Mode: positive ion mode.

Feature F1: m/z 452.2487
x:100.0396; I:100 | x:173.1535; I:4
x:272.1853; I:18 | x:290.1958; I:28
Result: Likely formula C20H37NO10 ([M+H]+, ion C20H38NO10+). A better scan would help confirm this. (p = 0.78). Eluted at 4.0 min.
Assigned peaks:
  100.0396: C4H6NO2+
  272.1853: C14H26NO4+ loss of C6H12O6
  290.1958: C14H28NO5+ loss of C6H10O5

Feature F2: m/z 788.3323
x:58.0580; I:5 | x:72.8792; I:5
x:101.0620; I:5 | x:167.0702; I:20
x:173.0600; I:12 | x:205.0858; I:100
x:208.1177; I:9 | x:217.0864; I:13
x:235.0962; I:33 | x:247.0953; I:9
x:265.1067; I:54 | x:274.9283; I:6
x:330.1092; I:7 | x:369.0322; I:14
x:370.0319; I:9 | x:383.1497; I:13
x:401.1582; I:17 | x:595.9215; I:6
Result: Best ion formula, uncertain: C36H54NO18+. (p = 0.88). Eluted at 4.0 min.
Assigned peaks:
  167.0702: C9H11O3+
  173.0600: C11H9O2+
  205.0858: C12H13O3+
  208.1177: C8H18NO5+
  217.0864: C13H13O3+
  235.0962: C13H15O4+
  265.1067: C14H17O5+
  383.1497: C22H23O6+
  401.1582: C22H25O7+

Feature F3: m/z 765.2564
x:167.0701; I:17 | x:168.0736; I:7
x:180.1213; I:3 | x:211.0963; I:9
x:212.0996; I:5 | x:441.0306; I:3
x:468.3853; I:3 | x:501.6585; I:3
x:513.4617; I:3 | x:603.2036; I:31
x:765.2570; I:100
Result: [M+Na]+ of C34H46O18; a weak lead is Eleutheroside E, COc1cc(C2OCC3C(c4cc(OC)c(OC5OC(CO)C(O)C(O)C5O)c(OC)c4)OCC23)cc(OC)c1OC1OC(CO)C(O)C(O)C1O or something close to it. (p = 0.61). Eluted at 4.0 min.
Assigned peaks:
  167.0701: C9H11O3+
  211.0963: C11H15O4+
  441.0306: C17H13O14+
  603.2036: C28H36NaO13+ loss of C6H10O5
  765.2570: precursor
Candidates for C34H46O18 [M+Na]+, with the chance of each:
  Eleutheroside E, COc1cc(C2OCC3C(c4cc(OC)c(OC5OC(CO)C(O)C(O)C5O)c(OC)c4)OCC23)cc(OC)c1OC1OC(CO)C(O)C(O)C1O (0.61)
  something else (0.39)

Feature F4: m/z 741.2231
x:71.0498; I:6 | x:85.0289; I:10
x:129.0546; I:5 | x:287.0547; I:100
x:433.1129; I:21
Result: [M+H]+ of C33H40O19; a weak lead is CC1OC(Oc2c(-c3ccc(O)cc3)oc3cc(OC4OC(CO)C(O)C(O)C4OC4OC(C)C(O)C(O)C4O)cc(O)c3c2=O)C(O)C(O)C1O or something close to it. (p = 0.53). Eluted at 4.0 min.
Assigned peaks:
  71.0498: C4H7O+
  85.0289: C4H5O2+
  129.0546: C6H9O3+
  287.0547: C15H11O6+
  433.1129: C21H21O10+
Candidates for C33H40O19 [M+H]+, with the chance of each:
  Kaempferol-3-Glucoside-2''-Rhamnoside-7-Rhamnoside, CC1OC(Oc2cc(O)c3c(=O)c(OC4OC(CO)C(O)C(O)C4OC4OC(C)C(O)C(O)C4O)c(-c4ccc(O)cc4)oc3c2)C(O)C(O)C1O (0.16)
  CC1OC(Oc2cc(O)c3c(=O)c(OC4OC(C)C(O)C(O)C4OC4OC(CO)C(O)C(O)C4O)c(-c4ccc(O)cc4)oc3c2)C(O)C(O)C1O (0.10)
  CC1OC(Oc2c(-c3ccc(O)cc3)oc3cc(OC4OC(CO)C(O)C(O)C4OC4OC(C)C(O)C(O)C4O)cc(O)c3c2=O)C(O)C(O)C1O (0.09)
  CC1OC(Oc2cc(O)c3c(=O)c(OC4OC(C)C(OC5OC(CO)C(O)C(O)C5O)C(O)C4O)c(-c4ccc(O)cc4)oc3c2)C(O)C(O)C1O (0.08)
  something else (0.57)

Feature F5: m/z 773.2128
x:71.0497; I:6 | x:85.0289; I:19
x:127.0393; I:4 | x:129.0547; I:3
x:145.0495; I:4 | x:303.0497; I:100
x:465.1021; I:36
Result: Likely formula C33H40O21 ([M+H]+, ion C33H41O21+). Class: Flavonoids. (p = 0.99). Eluted at 4.0 min.
Assigned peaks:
  71.0497: C4H7O+
  85.0289: C4H5O2+
  127.0393: C6H7O3+
  145.0495: C6H9O4+
  303.0497: C15H11O7+
  465.1021: C21H21O12+
Candidates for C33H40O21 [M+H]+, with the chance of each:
  CC1OC(OC2C(Oc3c(-c4ccc(O)c(O)c4)oc4cc(OC5OC(CO)C(O)C(O)C5O)cc(O)c4c3=O)OC(CO)C(O)C2O)C(O)C(O)C1O (0.08)
  CC1OC(OCC2OC(Oc3c(-c4ccc(O)cc4)oc4cc(O)c(OC5OC(CO)C(O)C(O)C5O)c(O)c4c3=O)C(O)C(O)C2O)C(O)C(O)C1O (0.04)
  CC1OC(OCC2OC(Oc3cc(O)c4c(=O)c(OC5OC(CO)C(O)C(O)C5O)c(-c5ccc(O)c(O)c5)oc4c3)C(O)C(O)C2O)C(O)C(O)C1O (0.03)
  something else (0.85)

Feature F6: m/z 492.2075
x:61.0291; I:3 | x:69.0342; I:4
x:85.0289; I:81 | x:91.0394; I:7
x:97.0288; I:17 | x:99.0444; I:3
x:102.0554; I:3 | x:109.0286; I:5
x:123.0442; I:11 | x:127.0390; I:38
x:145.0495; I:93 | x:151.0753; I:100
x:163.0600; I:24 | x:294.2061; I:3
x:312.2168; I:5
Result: Likely C=CCc1ccc(OC2OC(COC3OC(CO)C(O)C(O)C3O)C(O)C(O)C2O)c(O)c1 or a close isomer (C21H30O12, [M+NH4]+). Class: Organooxygen compounds. (p = 0.82). Eluted at 4.1 min.
Assigned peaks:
  69.0342: C4H5O+
  85.0289: C4H5O2+
  91.0394: C3H7O3+
  97.0288: C5H5O2+
  109.0286: C6H5O2+
  123.0442: C7H7O2+
  127.0390: C6H7O3+
  145.0495: C6H9O4+
  151.0753: C9H11O2+
  163.0600: C6H11O5+
  312.2168: C17H30NO4+ loss of C4H4O8

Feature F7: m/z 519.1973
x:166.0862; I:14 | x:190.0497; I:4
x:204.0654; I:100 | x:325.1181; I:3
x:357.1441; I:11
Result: Best ion formula, uncertain: C25H31N2O10+. Another ion of the same compound would help confirm this. (p = 0.69). Eluted at 4.1 min.
Assigned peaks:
  166.0862: C9H12NO2+
  190.0497: C10H8NO3+
  204.0654: C11H10NO3+
  357.1441: C19H21N2O5+ loss of C6H10O5

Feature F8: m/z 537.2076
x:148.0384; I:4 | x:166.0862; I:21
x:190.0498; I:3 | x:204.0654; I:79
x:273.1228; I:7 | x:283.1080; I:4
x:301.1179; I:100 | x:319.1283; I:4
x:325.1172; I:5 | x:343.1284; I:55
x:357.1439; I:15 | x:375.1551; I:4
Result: Likely formula C25H32N2O11 ([M+H]+, ion C25H33N2O11+). (p = 0.70). Eluted at 4.2 min.
Assigned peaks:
  166.0862: C9H12NO2+
  204.0654: C11H10NO3+
  273.1228: C15H17N2O3+
  301.1179: C16H17N2O4+
  325.1172: C18H17N2O4+
  343.1284: C18H19N2O5+ loss of C7H14O6
  357.1439: C19H21N2O5+ loss of C6H12O6

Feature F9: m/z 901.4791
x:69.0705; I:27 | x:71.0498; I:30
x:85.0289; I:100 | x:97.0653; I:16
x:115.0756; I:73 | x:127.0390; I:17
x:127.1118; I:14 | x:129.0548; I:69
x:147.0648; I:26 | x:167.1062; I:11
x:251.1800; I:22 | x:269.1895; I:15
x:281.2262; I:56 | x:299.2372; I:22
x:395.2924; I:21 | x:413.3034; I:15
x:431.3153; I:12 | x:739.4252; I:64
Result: Likely formula C45H72O18 ([M+H]+, ion C45H73O18+). Class: Steroids and steroid derivatives. (p = 0.81). Eluted at 4.2 min.
Assigned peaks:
  69.0705: C5H9+
  71.0498: C4H7O+
  85.0289: C4H5O2+
  97.0653: C6H9O+
  115.0756: C6H11O2+
  127.0390: C6H7O3+
  127.1118: C8H15O+
  129.0548: C6H9O3+
  147.0648: C6H11O4+
  167.1062: C10H15O2+
  251.1800: C19H23+
  269.1895: C19H25O+
  281.2262: C21H29+
  299.2372: C21H31O+
  413.3034: C27H41O3+
  431.3153: C27H43O4+
  739.4252: C39H63O13+ loss of C6H10O5

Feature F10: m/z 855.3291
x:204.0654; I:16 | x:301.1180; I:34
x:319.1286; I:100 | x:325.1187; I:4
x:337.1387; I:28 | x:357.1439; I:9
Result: Best ion formula, uncertain: C41H51N4O16+. (p = 0.77). Eluted at 4.2 min.
Assigned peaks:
  204.0654: C11H10NO3+
  301.1180: C16H17N2O4+
  319.1286: C16H19N2O5+
  337.1387: C16H21N2O6+
  357.1439: C19H21N2O5+

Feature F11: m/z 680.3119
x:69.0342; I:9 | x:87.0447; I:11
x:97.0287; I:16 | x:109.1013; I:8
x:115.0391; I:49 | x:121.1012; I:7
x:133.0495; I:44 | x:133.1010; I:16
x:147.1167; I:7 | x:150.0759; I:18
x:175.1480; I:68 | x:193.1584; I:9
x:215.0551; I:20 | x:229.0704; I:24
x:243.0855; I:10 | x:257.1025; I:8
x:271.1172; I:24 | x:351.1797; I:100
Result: Likely formula C30H46O16 ([M+NH4]+, ion C30H50NO16+). (p = 0.85). Eluted at 4.3 min.
Assigned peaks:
  69.0342: C4H5O+
  87.0447: C4H7O2+
  97.0287: C5H5O2+
  109.1013: C8H13+
  115.0391: C5H7O3+
  121.1012: C9H13+
  133.0495: C5H9O4+
  133.1010: C10H13+
  147.1167: C11H15+
  150.0759: C5H12NO4+
  175.1480: C13H19+
  193.1584: C13H21O+
  215.0551: C9H11O6+
  229.0704: C10H13O6+
  243.0855: C11H15O6+
  257.1025: C12H17O6+
  271.1172: C13H19O6+
  351.1797: C19H27O6+

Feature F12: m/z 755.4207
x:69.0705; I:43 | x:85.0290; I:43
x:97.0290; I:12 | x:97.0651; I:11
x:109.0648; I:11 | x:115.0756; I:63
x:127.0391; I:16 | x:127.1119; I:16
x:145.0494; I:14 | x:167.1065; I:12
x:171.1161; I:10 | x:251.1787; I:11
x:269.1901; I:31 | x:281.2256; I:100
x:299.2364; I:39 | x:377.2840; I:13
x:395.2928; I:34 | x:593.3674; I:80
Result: Likely formula C39H62O14 ([M+H]+, ion C39H63O14+). Class: Steroids and steroid derivatives. (p = 1.00). Eluted at 4.3 min.
Assigned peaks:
  69.0705: C5H9+
  85.0290: C4H5O2+
  97.0290: C5H5O2+
  97.0651: C6H9O+
  109.0648: C7H9O+
  115.0756: C6H11O2+
  127.0391: C6H7O3+
  127.1119: C8H15O+
  145.0494: C6H9O4+
  167.1065: C10H15O2+
  171.1161: C13H15+
  251.1787: C19H23+
  269.1901: C19H25O+
  281.2256: C21H29+
  299.2364: C21H31O+
  377.2840: C27H37O+
  395.2928: C27H39O2+
  593.3674: C33H53O9+ loss of C6H10O5
Candidates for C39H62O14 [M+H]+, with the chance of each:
  Pamaqueside, CC1CCC2(OC1)OC1CC3C4CCC5CC(OC6OC(CO)C(OC7OC(CO)C(O)C(O)C7O)C(O)C6O)CCC5(C)C4C(=O)CC3(C)C1C2C (0.30)
  CC1CCC2(OC1)OC1CC3C4CC=C5CC(OC6OC(CO)C(OC7OC(CO)C(O)C(O)C7O)C(O)C6O)CCC5(C)C4CCC3(C)C1(O)C2C (0.04)
  something else (0.66)

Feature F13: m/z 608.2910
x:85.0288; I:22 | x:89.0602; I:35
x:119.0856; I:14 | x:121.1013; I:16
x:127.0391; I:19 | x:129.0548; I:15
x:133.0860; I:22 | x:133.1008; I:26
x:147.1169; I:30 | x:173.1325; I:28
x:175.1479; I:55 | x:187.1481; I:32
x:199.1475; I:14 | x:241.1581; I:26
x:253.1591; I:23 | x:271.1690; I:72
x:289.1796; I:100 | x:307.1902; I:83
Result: Likely formula C27H42O14 ([M+NH4]+, ion C27H46NO14+). (p = 0.90). Eluted at 4.3 min.
Assigned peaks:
  85.0288: C4H5O2+
  89.0602: C4H9O2+
  119.0856: C9H11+
  121.1013: C9H13+
  127.0391: C6H7O3+
  129.0548: C6H9O3+
  133.0860: C6H13O3+
  133.1008: C10H13+
  147.1169: C11H15+
  173.1325: C13H17+
  175.1479: C13H19+
  187.1481: C14H19+
  199.1475: C15H19+
  241.1581: C17H21O+
  253.1591: C18H21O+
  271.1690: C18H23O2+
  289.1796: C18H25O3+
  307.1902: C18H27O4+

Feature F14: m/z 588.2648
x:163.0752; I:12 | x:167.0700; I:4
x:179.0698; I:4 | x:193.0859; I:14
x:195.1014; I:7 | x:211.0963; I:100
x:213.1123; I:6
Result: [M+NH4]+ of C27H38O13; a weak lead is COc1cc(C(O)C(CO)Oc2c(OC)cc(CCCO)cc2OC)ccc1OC1OC(CO)C(O)C(O)C1O or something close to it. Class: Lignan glycosides. (p = 0.51). Eluted at 4.3 min.
Assigned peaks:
  163.0752: C10H11O2+
  179.0698: C10H11O3+
  193.0859: C11H13O3+
  195.1014: C11H15O3+
  211.0963: C11H15O4+
  213.1123: C11H17O4+

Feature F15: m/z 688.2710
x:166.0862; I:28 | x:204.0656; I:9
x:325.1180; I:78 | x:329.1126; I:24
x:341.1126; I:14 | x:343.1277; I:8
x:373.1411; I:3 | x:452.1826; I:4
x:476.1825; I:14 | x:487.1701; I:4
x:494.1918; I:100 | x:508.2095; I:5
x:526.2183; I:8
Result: Likely formula C33H41N3O13 ([M+H]+, ion C33H42N3O13+). (p = 0.71). Eluted at 4.3 min.
Assigned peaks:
  166.0862: C9H12NO2+
  204.0656: C11H10NO3+
  325.1180: C18H17N2O4+
  329.1126: C17H17N2O5+
  341.1126: C18H17N2O5+
  343.1277: C18H19N2O5+
  476.1825: C26H26N3O6+
  487.1701: C24H27N2O9+
  494.1918: C26H28N3O7+ loss of C7H14O6
  526.2183: C27H32N3O8+ loss of C6H10O5

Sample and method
Sample origin: Arisaema triphyllum
Acquired on: Orbitrap Fusion
Study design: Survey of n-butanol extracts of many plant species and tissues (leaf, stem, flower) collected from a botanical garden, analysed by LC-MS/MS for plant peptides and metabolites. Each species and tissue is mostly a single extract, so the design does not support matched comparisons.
Setting: botanical garden, adult live plants
Material: leaf
Dataset: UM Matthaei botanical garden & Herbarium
